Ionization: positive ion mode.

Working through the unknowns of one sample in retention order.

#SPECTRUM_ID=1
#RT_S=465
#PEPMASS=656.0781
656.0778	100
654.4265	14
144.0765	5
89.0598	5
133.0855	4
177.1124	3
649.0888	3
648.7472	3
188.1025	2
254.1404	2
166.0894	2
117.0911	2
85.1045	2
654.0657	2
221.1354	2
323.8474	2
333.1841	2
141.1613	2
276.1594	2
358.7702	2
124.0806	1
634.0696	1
Low-mass fragments fit 144.0765 C5H10N3O2+, 133.0855 C6H13O3+, 117.0911 C6H13O2+, 89.0598 C4H9O2+. Formula: undetermined. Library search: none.

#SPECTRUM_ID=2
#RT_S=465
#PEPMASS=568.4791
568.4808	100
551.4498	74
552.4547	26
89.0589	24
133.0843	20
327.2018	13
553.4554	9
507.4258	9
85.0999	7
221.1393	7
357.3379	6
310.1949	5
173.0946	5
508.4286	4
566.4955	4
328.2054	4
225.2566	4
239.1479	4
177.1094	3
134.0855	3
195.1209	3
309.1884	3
Ion formula probably C30H66NO8+. This ion alone may not settle the call.
Peak formulas, by exact mass: 225.2566 C16H33+ | 239.1479 C10H23O6+ | 327.2018 C14H31O8+ | 507.4258 C28H59O7+ (loss of C2H7NO) | 551.4498 C30H63O8+ (loss of NH3) | 568.4808 C30H66NO8+ precursor

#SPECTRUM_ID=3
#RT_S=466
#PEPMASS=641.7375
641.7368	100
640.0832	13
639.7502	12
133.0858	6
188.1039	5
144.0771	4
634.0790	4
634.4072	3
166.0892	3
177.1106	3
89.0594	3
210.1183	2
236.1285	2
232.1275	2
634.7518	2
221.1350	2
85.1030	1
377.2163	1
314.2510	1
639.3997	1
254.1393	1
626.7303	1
Low-mass fragments fit 144.0771 C5H10N3O2+, 133.0858 C6H13O3+, 89.0594 C4H9O2+. Formula: undetermined. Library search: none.

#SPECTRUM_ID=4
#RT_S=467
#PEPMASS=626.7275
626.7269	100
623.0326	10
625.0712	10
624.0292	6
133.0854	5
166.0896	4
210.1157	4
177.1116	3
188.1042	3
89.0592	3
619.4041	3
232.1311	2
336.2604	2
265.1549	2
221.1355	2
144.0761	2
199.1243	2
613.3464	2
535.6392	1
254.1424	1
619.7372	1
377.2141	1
Low-mass fragments fit 144.0761 C5H10N3O2+, 89.0592 C4H9O2+. Formula: undetermined. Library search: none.

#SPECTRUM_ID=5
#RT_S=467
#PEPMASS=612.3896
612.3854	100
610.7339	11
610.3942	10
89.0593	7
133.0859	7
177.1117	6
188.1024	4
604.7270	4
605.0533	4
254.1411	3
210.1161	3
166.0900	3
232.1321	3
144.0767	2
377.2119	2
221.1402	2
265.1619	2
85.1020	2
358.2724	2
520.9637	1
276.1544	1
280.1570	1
Low-mass fragments fit 144.0767 C5H10N3O2+, 133.0859 C6H13O3+, 89.0593 C4H9O2+. Formula: undetermined. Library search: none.

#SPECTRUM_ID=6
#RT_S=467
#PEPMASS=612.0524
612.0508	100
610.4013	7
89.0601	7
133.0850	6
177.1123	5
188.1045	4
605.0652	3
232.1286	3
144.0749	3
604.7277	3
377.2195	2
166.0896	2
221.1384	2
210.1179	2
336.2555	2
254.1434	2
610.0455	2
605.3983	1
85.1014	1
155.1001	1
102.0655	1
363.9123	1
Low-mass fragments fit 89.0601 C4H9O2+, 85.1014 C6H13+. Formula: undetermined. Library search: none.

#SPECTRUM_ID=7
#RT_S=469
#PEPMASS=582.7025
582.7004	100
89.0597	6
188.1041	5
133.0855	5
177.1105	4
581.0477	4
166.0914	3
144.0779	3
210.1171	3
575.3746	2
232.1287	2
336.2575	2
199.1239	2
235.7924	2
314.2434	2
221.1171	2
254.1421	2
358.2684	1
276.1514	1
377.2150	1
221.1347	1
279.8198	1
Low-mass fragments fit 133.0855 C6H13O3+, 89.0597 C4H9O2+. Formula: undetermined. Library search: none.

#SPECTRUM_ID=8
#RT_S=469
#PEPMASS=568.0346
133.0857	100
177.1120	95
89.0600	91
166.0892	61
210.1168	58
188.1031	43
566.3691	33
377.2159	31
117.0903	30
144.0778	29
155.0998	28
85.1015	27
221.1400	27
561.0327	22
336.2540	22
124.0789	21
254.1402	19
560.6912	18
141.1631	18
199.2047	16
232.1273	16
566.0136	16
Low-mass fragments fit 141.1631 C10H21+, 133.0857 C6H13O3+, 89.0600 C4H9O2+, 85.1015 C6H13+. Formula: undetermined. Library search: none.

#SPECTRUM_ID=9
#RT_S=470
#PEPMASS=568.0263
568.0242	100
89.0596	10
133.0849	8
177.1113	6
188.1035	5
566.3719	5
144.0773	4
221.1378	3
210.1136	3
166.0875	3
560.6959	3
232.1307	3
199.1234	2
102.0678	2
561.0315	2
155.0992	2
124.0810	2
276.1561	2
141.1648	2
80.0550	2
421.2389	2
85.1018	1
Low-mass fragments fit 89.0596 C4H9O2+, 85.1018 C6H13+. Formula: undetermined. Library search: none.

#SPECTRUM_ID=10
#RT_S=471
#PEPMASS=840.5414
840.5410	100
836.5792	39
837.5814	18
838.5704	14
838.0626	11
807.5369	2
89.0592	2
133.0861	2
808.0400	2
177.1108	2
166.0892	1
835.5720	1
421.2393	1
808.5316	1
Low-mass fragments fit 133.0861 C6H13O3+, 89.0592 C4H9O2+. Formula: undetermined. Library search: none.

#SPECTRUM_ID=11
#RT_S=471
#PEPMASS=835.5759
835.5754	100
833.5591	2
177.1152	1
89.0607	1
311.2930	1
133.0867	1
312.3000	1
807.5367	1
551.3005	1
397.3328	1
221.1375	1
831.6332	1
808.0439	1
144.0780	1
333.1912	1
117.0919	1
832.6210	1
Ion formula probably C42H84NaO14+. This ion alone may not settle the call.

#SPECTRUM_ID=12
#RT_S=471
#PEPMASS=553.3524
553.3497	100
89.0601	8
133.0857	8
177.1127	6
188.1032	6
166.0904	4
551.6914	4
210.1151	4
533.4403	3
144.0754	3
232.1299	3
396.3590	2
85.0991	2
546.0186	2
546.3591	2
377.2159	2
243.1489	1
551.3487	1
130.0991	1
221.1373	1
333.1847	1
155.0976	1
Ion formula probably C32H50NaO6+. A better scan would help confirm this.

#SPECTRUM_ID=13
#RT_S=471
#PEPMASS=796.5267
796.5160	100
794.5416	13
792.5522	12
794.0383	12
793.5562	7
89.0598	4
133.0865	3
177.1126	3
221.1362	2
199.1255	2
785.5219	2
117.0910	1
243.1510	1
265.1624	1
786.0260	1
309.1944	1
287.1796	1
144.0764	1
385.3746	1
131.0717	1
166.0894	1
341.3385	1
Low-mass fragments fit 144.0764 C5H10N3O2+, 133.0865 C6H13O3+, 117.0910 C6H13O2+, 89.0598 C4H9O2+. Formula: undetermined. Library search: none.

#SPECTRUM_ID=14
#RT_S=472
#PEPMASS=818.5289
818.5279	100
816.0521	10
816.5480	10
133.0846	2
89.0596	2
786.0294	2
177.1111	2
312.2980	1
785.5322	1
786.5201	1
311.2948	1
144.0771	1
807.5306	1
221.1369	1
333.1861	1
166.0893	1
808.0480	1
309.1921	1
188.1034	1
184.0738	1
Low-mass fragments fit 144.0771 C5H10N3O2+, 89.0596 C4H9O2+. Formula: undetermined. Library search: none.

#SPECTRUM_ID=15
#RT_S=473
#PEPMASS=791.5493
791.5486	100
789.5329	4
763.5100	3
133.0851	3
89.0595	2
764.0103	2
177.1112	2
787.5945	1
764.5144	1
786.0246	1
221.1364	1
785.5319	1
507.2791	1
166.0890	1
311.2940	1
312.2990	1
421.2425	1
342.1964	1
Ion formula probably C40H80NaO13+. This ion alone may not settle the call.

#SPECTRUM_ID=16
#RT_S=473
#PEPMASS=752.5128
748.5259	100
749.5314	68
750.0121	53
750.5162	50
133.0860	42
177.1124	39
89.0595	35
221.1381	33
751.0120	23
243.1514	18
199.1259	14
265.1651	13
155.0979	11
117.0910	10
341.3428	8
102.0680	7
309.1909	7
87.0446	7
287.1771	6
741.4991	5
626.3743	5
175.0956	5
Low-mass fragments fit 133.0860 C6H13O3+, 117.0910 C6H13O2+, 89.0595 C4H9O2+, 87.0446 C4H7O2+. Formula: undetermined. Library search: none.

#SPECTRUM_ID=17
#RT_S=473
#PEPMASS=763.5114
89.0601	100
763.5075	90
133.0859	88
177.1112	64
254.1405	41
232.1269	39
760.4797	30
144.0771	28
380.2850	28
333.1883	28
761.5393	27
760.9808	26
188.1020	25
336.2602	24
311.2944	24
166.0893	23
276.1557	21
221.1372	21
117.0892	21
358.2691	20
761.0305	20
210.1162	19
Low-mass fragments fit 144.0771 C5H10N3O2+, 133.0859 C6H13O3+, 89.0601 C4H9O2+. Formula: undetermined. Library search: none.

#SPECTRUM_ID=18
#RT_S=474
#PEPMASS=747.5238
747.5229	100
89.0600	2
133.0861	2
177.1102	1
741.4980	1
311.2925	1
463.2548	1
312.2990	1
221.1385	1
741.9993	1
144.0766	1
Ion formula probably C38H76NaO12+. A better scan would help confirm this.

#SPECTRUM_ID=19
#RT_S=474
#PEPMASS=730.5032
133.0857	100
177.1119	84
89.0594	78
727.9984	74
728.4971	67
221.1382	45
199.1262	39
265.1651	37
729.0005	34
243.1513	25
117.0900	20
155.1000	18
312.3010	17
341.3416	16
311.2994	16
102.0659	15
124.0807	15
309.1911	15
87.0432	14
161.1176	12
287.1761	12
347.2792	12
Low-mass fragments fit 161.1176 C8H17O3+, 133.0857 C6H13O3+, 102.0659 C3H8N3O+, 89.0594 C4H9O2+. Formula: undetermined. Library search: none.

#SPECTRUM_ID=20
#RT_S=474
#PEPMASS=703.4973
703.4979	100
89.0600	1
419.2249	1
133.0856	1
Ion C36H72NaO11+, likely [M+Na]+ of C36H72O11; structure open. Class: Fatty Acyls. A better scan would help confirm this.
Peak formulas, by exact mass: 89.0600 C4H9O2+ | 133.0856 C6H13O3+ | 419.2249 C18H36NaO9+ | 703.4979 C36H72NaO11+ precursor
Possible structures for C36H72O11 [M+Na]+ (probability): CCCCCCCCCCCCCCCCCC(=O)OCCOCCOCCOCCOCCOCCOCCOCCOCCO 35% | not listed 65%

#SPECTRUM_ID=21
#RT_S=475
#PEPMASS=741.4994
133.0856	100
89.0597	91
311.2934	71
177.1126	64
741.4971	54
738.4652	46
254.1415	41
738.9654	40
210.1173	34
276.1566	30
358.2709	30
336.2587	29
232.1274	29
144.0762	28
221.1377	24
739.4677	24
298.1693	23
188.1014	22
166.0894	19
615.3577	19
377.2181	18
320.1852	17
Low-mass fragments fit 144.0762 C5H10N3O2+, 133.0856 C6H13O3+, 89.0597 C4H9O2+. Formula: undetermined. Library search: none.

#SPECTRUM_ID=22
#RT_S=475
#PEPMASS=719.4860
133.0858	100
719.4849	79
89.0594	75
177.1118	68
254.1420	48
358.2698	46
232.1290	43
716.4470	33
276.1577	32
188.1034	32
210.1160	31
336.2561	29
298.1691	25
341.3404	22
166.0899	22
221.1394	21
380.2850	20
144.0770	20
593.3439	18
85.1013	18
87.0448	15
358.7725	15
Low-mass fragments fit 144.0770 C5H10N3O2+, 133.0858 C6H13O3+, 89.0594 C4H9O2+, 85.1013 C6H13+. Formula: undetermined. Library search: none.
